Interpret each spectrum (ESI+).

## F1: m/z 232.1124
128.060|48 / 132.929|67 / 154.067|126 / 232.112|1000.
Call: Best ion formula, uncertain: C17H14N+. It comes off at 6.0 min.

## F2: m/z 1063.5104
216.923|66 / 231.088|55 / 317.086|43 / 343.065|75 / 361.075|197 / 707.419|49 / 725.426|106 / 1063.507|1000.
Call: Best ion formula, uncertain: C52H80NaO21+. It comes off at 5.5 min.
Annotated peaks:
  1063.507 precursor
  361.075 C12H18NaO11+
  343.065 C12H16NaO10+
  317.086 C13H17O9+
  231.088 C10H15O6+

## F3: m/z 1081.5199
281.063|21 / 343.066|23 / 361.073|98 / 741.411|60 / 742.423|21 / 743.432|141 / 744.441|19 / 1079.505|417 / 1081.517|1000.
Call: Likely formula C52H82O22 ([M+Na]+, ion C52H82NaO22+). It comes off at 5.3 min.

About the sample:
Source given for the study: food metagenome
MS platform: maXis
Material: food and beverage
Extract: ethanol
Method: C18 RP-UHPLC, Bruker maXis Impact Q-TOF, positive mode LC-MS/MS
Data set: Global Foodomics dataset 3500
Tags: food
